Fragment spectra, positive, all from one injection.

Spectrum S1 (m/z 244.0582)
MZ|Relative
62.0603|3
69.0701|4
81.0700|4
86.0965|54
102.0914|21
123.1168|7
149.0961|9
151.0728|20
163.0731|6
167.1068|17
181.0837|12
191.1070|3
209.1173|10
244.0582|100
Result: Tentative composition C11H11NNaO4+. This ion alone may not settle the call. Some main peaks are unassigned, so the spectrum may be mixed. Retention 2.2 min.

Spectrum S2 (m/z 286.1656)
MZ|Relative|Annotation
81.0700|15|C6H9+
99.0804|13|C6H11O+
113.0597|100|C6H9O2+
139.0391|41|C7H7O3+
161.0959|9|C11H13O+
163.0753|12|
165.0549|12|
181.0856|10|C10H13O3+
187.0758|10|C12H11O2+ (C2H13NO3 lost)
205.0862|13|C12H13O3+ (C2H11NO2 lost)
223.0968|97|C12H15O4+ (C2H9NO lost)
223.1319|38|
237.0760|29|
272.0804|11|
Result: Tentative composition C14H24NO5+. A better scan would help confirm this. Confidence 0.62. Retention 2.5 min.

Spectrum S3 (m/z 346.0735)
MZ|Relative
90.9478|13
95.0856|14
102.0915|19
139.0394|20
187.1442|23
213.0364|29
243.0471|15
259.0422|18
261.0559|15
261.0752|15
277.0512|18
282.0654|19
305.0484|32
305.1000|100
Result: Small ions: 139.0394 C7H7O3+, 102.0915 C5H12NO+, 95.0856 C7H11+. Retention 2.8 min.

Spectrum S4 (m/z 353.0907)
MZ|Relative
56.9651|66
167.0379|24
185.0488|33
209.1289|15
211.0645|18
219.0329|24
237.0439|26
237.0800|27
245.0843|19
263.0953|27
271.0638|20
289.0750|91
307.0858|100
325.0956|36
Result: Losses from the precursor: CO to 325.0956, CH2O2 to 307.0858, CH2O2 + H2O to 289.0750. Retention 2.8 min.

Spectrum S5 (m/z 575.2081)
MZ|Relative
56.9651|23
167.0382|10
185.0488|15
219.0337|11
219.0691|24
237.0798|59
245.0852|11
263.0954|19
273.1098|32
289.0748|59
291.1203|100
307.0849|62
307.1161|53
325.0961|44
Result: Tentative composition C24H35N2O14+. This ion alone may not settle the call. Retention 2.8 min.

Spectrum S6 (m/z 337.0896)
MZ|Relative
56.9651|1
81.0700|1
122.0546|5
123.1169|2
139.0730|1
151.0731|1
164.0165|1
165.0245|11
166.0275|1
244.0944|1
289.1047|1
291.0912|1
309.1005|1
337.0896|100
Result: Small ions: 123.1169 C9H15+, 81.0700 C6H9+. Retention 2.9 min.

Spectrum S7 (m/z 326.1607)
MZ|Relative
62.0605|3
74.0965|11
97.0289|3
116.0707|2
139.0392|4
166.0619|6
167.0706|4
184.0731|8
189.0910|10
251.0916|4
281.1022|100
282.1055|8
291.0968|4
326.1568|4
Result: Ranked ion formulas (unconfirmed): C16H24NO6+, score 0.31. Losses from the precursor: C2H7N to 281.1022. Small ions: 74.0965 C4H12N+. Retention 3.0 min.

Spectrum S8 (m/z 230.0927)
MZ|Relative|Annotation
109.1012|5|
130.0653|100|C9H8N+
131.0685|6|
133.1013|6|
137.0600|8|C8H9O2+ (C4H3N3 lost)
144.0212|4|
149.1074|3|
157.0497|18|
170.0002|5|
185.0709|6|C11H9N2O+ (CH3NO lost)
186.0775|27|
212.0114|7|
212.0564|15|
230.0896|3|
Result: Tentative composition C12H12N3O2+. Confidence 0.59. Retention 3.0 min.
Candidates for C12H11N3O2 [M+H]+, with the chance of each: 4-Methoxy(2,2'-bipyridine)-6-carboxaldehyde oxime, COc1cc(C=NO)nc(-c2ccccn2)c1 0.19; 3-amino-9-hydroxy-5,6-dihydro-2H-benzo[f]quinazolin-1-one, Nc1nc2c(c(=O)[nH]1)-c1cc(O)ccc1CC2 0.03; not listed 0.78

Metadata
Sample origin: Alternaria
Mass spectrometer: Q Exactive
Time: 3 weeks
Extract: ethyl acetate
Material: fungal culture extract
Method: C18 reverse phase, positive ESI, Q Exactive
Dataset: Chemical and Genetic Fungal Diversity
